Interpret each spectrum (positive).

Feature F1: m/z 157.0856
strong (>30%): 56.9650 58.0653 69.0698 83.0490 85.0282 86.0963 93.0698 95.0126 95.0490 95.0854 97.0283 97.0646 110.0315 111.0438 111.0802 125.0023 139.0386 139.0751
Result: Neutral losses: H2O to 139.0751, CH2O2 to 111.0802, C2H6O to 111.0438, C2H4O2 to 97.0646. Small ions: 111.0802 C7H11O+, 111.0438 C6H7O2+, 97.0646 C6H9O+, 97.0283 C5H5O2+, 95.0854 C7H11+, 95.0490 C6H7O+, 93.0698 C7H9+, 85.0282 C4H5O2+, 83.0490 C5H7O+, 69.0698 C5H9+. Retention time: 1.5 min.

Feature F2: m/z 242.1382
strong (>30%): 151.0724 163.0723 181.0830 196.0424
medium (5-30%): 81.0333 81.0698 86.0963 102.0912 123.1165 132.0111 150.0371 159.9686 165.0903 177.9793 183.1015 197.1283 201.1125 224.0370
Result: Tentative composition C12H20NO4+. Some main peaks are unassigned, so the spectrum may be mixed. Retention time: 1.8 min.

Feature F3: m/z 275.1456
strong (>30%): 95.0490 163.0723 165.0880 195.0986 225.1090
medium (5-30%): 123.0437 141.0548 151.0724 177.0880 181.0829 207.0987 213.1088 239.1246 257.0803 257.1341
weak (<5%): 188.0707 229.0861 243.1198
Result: Tentative formulas, best first: C11H24NaO6+ (score 0.25, explains 81%). Neutral losses: 2 H2O to 239.1246. Small ions: 95.0490 C6H7O+. Retention time: 1.7 min.

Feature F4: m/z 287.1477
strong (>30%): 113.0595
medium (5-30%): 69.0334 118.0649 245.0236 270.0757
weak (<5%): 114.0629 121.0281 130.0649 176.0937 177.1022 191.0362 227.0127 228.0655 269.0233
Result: [M+H]+ of C14H22O6; best candidate, uncertain: C=C(C)C(=O)OCCOCCOCCOC(=O)C(=C)C. Confidence 0.61. Retention time: 1.5 min.
Ranked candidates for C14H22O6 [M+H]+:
  C=C(C)C(=O)OCCOCCOCCOC(=O)C(=C)C 0.61
  something else 0.39
Fragment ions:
  69.0334: C4H5O+
  113.0595: C6H9O2+

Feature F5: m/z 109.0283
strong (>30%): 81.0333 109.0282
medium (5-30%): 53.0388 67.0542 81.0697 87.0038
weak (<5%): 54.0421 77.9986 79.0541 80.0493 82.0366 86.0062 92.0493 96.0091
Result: [M+H-H2O]+ of C6H6O3; best candidate, uncertain: 5-Hydroxymethyl-2-furancarboxaldehyde, O=Cc1ccc(CO)o1. Confidence 0.55. Retention time: 1.6 min.
Ranked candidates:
  5-Hydroxymethyl-2-furancarboxaldehyde, O=Cc1ccc(CO)o1 as [M+H-H2O]+ 0.55
  1,4-benzoquinone, O=C1C=CC(=O)C=C1 as [M+H]+ 0.04
  something else 0.41
Fragment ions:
  53.0388: C4H5+ (C2O2 lost)
  81.0333: C5H5O+ (CO lost)
  109.0282: C6H5O2+ precursor

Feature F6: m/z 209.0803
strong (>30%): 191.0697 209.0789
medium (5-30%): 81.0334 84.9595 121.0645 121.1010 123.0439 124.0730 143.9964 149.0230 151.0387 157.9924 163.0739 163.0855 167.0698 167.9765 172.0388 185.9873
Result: Neutral losses: H2O to 191.0697, C2H2O to 167.0698, CH2O2 to 163.0739. Small ions: 123.0439 C7H7O2+, 121.1010 C9H13+, 121.0645 C8H9O+, 81.0334 C5H5O+. Retention time: 1.7 min.

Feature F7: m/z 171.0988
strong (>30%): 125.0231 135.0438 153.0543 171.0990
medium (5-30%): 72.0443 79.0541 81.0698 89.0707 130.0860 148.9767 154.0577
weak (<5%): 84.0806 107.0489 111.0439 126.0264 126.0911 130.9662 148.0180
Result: Small ions: 130.0860 C6H12NO2+. Retention time: 1.5 min.

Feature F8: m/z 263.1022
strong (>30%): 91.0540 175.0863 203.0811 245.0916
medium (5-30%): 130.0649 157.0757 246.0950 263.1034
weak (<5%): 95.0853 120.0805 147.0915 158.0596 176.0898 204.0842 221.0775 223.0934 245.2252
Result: [M+H]+ of C13H14N2O4; a weak lead is O=C(O)CC1NC(=O)C(Cc2ccccc2)NC1=O or something close to it. Class: Carboxylic acids and derivatives. Confidence 0.65. Retention time: 1.6 min.
Ranked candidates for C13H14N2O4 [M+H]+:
  O=C(O)CC1NC(=O)C(Cc2ccccc2)NC1=O 0.65
  something else 0.35
Fragment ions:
  91.0540: C7H7+
  130.0649: C9H8N+
  157.0757: C10H9N2+
  175.0863: C10H11N2O+ (C3H4O3 lost)
  203.0811: C11H11N2O2+ (C2H4O2 lost)
  245.0916: C13H13N2O3+ (H2O lost)
  263.1034: C13H15N2O4+ precursor

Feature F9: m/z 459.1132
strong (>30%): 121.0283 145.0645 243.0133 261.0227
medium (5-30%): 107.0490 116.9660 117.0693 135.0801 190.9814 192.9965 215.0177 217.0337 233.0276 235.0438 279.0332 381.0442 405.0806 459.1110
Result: Likely calcium adduct ion: CaC14H26N3O10Na+. Confidence 0.61. Retention time: 1.6 min.

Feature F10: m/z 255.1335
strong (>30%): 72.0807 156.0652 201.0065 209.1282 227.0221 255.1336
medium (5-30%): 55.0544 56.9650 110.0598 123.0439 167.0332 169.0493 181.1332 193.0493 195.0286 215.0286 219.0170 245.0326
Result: Ion C12H19N2O4+, likely [M+H]+ of C12H18N2O4; structure open. Confidence 0.72. Retention time: 1.6 min.
Ranked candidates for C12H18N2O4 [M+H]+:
  Gramipiperazine A, CC(C)C1NC(=O)C2CCCC(C(=O)O)N2C1=O 0.10
  something else 0.90
Fragment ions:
  55.0544: C4H7+
  72.0807: C4H10N+
  110.0598: C6H8NO+
  123.0439: C7H7O2+
  156.0652: C7H10NO3+ (C5H9NO lost)
  167.0332: C8H7O4+ (C4H12N2 lost)
  169.0493: C8H9O4+ (C4H10N2 lost)
  181.1332: C10H17N2O+ (C2H2O3 lost)
  209.1282: C11H17N2O2+ (CH2O2 lost)
  255.1336: C12H19N2O4+ precursor

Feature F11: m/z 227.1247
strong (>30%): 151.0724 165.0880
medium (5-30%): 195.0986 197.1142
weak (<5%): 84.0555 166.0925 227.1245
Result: Tentative formulas, best first: C10H20NaO4+ (score 0.11, explains 85%). Neutral losses: CH4O to 195.0986. Retention time: 1.5 min.

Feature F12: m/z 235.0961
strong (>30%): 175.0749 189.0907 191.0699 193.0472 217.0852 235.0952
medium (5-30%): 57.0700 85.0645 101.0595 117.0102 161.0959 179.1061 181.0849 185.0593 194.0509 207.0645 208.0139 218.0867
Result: Ion C13H15O4+, likely [M+H]+ of C13H14O4; structure open. Confidence 0.77. Retention time: 1.5 min.
Fragment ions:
  57.0700: C4H9+
  85.0645: C5H9O+
  101.0595: C5H9O2+
  161.0959: C11H13O+ (C2H2O3 lost)
  175.0749: C11H11O2+ (C2H4O2 lost)
  179.1061: C11H15O2+ (C2O2 lost)
  181.0849: C10H13O3+ (C3H2O lost)
  185.0593: C12H9O2+ (CH6O2 lost)
  189.0907: C12H13O2+ (CH2O2 lost)
  191.0699: C11H11O3+ (C2H4O lost)
  207.0645: C11H11O4+ (C2H4 lost)
  217.0852: C13H13O3+ (H2O lost)
  235.0952: C13H15O4+ precursor

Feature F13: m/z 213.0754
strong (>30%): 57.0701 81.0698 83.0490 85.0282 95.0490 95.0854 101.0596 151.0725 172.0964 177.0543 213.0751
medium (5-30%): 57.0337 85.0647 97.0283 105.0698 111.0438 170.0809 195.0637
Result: Neutral losses: 2 H2O to 177.0543. Small ions: 111.0438 C6H7O2+, 105.0698 C8H9+, 101.0596 C5H9O2+, 97.0283 C5H5O2+, 95.0854 C7H11+, 95.0490 C6H7O+, 85.0647 C5H9O+, 85.0282 C4H5O2+, 83.0490 C5H7O+, 81.0698 C6H9+, 57.0701 C4H9+, 57.0337 C3H5O+. Retention time: 1.6 min.

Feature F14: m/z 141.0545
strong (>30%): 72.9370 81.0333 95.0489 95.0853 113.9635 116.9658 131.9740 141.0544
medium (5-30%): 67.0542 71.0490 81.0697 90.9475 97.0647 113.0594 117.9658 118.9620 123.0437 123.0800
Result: Tentative composition C7H9O3+. Retention time: 1.7 min.

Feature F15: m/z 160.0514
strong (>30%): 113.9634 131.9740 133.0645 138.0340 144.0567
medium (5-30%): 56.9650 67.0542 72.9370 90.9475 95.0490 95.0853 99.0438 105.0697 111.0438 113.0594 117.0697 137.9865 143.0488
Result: Small ions: 95.0853 C7H11+, 95.0490 C6H7O+, 67.0542 C5H7+. Retention time: 1.6 min.

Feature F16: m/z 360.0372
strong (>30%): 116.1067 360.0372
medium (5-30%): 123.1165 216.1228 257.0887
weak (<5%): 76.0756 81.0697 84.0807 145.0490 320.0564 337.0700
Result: Tentative formulas, best first: C12H17ClNNaO6P+ (score 0.10, explains 76%). Small ions: 123.1165 C9H15+, 116.1067 C6H14NO+, 84.0807 C5H10N+, 81.0697 C6H9+, 76.0756 C3H10NO+. Retention time: 1.6 min.

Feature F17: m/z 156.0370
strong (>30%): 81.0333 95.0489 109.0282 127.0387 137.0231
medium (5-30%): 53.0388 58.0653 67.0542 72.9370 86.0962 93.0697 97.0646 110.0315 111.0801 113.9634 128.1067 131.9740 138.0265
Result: Ion C7H7O4+, likely [M+H]+ of C7H6O4; structure open. What was isolated is the M+1 isotope of that ion. Confidence 0.83. Retention time: 1.6 min.

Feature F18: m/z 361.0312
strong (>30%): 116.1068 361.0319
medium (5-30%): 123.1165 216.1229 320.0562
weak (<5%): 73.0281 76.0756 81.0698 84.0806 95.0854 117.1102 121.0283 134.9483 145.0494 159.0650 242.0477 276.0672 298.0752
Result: Tentative composition C15H14KO8+. This ion alone may not settle the call. Retention time: 1.5 min.

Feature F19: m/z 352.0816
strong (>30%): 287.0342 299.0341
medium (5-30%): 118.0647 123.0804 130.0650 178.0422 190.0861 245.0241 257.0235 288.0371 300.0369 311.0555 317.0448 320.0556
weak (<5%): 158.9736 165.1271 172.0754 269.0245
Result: [M+NH4]+ of C13H16Cl2N2O4; best candidate, uncertain: CC(=O)Nc1ccc(C(O)C(CO)NC(=O)C(Cl)Cl)cc1. Class: Benzene and substituted derivatives. Confidence 0.65. Retention time: 1.8 min.
Ranked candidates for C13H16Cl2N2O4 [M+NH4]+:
  CC(=O)Nc1ccc(C(O)C(CO)NC(=O)C(Cl)Cl)cc1 0.65
  CC(=O)Nc1cccc(C(O)C(CO)NC(=O)C(Cl)Cl)c1 (in silico) 0.03
  something else 0.32
Fragment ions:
  118.0647: C8H8N+
  123.0804: C8H11O+
  130.0650: C9H8N+
  165.1271: C11H17O+
  178.0422: C10H9ClN+
  190.0861: C11H12NO2+
  245.0241: C10H11Cl2N2O+
  257.0235: C11H11Cl2N2O+ (C2H9NO3 lost)
  269.0245: C12H11Cl2N2O+ (CH9NO3 lost)
  287.0342: C12H13Cl2N2O2+ (CH7NO2 lost)
  299.0341: C13H13Cl2N2O2+ (2 H2O + NH3 lost)
  311.0555: C11H17Cl2N2O4+ (C2H3N lost)
  317.0448: C13H15Cl2N2O3+ (H2O + NH3 lost)
  320.0556: C12H16Cl2N3O3+ (CH4O lost)

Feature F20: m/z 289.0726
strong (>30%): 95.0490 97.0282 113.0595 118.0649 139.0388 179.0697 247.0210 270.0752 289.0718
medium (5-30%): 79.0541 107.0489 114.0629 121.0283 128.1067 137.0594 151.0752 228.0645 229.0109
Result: Tentative formulas, best first: C15H14ClN2O2+ (score 0.39, explains 68%). Small ions: 151.0752 C9H11O2+, 139.0388 C7H7O3+, 118.0649 C8H8N+, 113.0595 C6H9O2+, 107.0489 C7H7O+, 97.0282 C5H5O2+, 95.0490 C6H7O+, 79.0541 C6H7+. Retention time: 1.6 min.

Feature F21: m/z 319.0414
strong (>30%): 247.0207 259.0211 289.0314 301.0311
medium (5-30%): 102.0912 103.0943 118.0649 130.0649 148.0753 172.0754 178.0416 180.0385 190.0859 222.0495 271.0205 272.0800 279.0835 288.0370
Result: Likely metal adduct ion. Confidence 0.62. Retention time: 1.7 min.

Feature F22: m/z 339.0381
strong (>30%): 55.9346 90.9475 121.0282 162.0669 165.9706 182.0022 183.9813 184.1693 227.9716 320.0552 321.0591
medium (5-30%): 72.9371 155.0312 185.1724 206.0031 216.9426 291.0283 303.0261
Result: Likely metal adduct ion. Confidence 0.54. Retention time: 1.6 min.

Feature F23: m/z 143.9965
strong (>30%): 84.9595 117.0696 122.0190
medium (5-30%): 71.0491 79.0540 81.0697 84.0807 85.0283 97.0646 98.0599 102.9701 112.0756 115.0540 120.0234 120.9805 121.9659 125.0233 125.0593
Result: Unknown. Retention time: 1.7 min.

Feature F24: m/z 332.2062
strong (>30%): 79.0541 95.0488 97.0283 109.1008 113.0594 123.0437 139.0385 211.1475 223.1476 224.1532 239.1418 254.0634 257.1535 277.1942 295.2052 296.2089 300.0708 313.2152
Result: Ion C16H30NO6+, likely [M+NH4]+ of C16H26O6; structure open. Retention time: 1.7 min.

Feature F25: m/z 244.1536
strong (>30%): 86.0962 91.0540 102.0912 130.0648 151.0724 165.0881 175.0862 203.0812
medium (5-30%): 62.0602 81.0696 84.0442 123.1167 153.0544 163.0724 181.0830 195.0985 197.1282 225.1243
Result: Tentative composition C12H22NO4+. Confidence 0.81. Retention time: 1.6 min.
Fragment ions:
  81.0696: C6H9+
  91.0540: C7H7+
  123.1167: C9H15+

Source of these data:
Sample origin: Alternaria
Instrument: Q Exactive
This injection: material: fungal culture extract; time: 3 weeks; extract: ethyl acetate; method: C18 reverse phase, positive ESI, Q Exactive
Data set: Chemical and Genetic Fungal Diversity
Accession: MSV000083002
